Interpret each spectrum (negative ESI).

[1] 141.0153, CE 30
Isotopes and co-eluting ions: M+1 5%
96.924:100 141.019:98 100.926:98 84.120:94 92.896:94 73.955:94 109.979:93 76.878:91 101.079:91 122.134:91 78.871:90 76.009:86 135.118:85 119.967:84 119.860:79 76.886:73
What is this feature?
Likely inorganic or metal-containing ion. (p = 0.65). Eluted at 3.4 min.

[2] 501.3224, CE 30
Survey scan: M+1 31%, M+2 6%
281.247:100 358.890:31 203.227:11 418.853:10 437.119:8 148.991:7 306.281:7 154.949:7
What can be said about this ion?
Ion formula probably C30H45O6-. A better scan would help confirm this. (p = 0.82). Eluted at 3.2 min.
Assigned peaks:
  281.247 C18H33O2-

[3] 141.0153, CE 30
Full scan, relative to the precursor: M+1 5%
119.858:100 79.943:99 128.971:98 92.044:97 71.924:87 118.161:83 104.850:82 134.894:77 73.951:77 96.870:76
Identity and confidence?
Likely inorganic or metal-containing ion. (p = 0.65). Eluted at 2.5 min.

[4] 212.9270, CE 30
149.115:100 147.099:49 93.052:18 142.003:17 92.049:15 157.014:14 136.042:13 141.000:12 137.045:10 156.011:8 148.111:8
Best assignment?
Formula: undetermined. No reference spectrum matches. The spectrum may be mixed. Eluted at 3.5 min.

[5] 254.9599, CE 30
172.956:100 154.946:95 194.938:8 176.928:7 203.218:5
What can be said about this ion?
Likely inorganic or metal-containing ion. (p = 0.80) The spectrum may be mixed. Eluted at 2.8 min.

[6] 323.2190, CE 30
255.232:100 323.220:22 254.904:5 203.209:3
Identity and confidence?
Ion formula probably C17H32NaO4-. This ion alone may not settle the call. (p = 0.77). Eluted at 2.4 min.
Assigned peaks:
  255.232 C16H31O2- (loss of CHNaO2)
  323.220 C17H32NaO4- precursor

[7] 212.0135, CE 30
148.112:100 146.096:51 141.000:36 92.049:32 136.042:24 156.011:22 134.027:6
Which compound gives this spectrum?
Formula: undetermined. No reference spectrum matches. Eluted at 3.6 min.

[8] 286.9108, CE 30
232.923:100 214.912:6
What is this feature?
Likely metal adduct ion. (p = 0.62). Eluted at 3.1 min.

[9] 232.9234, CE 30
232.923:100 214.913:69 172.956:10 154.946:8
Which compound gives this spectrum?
Likely inorganic or metal-containing ion. (p = 0.80). Eluted at 2.9 min.

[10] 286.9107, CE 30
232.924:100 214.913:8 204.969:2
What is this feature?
Likely metal adduct ion. (p = 0.62). Eluted at 2.8 min.

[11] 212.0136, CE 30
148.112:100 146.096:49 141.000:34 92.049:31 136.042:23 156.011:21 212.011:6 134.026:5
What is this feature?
Formula: undetermined. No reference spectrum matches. The spectrum may be mixed. Eluted at 3.0 min.

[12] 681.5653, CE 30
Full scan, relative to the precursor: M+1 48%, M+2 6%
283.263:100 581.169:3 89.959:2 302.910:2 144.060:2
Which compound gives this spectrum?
Ion formula probably C41H77O7-. Eluted at 3.2 min.
Assigned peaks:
  283.263 C18H35O2-

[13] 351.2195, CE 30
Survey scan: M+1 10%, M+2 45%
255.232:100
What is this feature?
Ion formula probably C20H31O5-. A better scan would help confirm this. Eluted at 2.3 min.

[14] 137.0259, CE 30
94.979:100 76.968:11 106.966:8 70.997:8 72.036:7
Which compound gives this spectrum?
Likely inorganic or metal-containing ion. (p = 0.65). Eluted at 2.7 min.

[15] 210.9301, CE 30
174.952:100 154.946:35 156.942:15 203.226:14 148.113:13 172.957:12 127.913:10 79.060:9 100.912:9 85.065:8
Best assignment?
Likely inorganic or metal-containing ion. (p = 0.80). Eluted at 3.1 min.

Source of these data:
Organism: Homo sapiens
Instrument: Thermo Q Exactive Plus Orbitrap
Material: jejunum lumen supernatant
Time: time point 1
Method: CSH, negative mode
Sample metadata: factor: Time point 1
Project: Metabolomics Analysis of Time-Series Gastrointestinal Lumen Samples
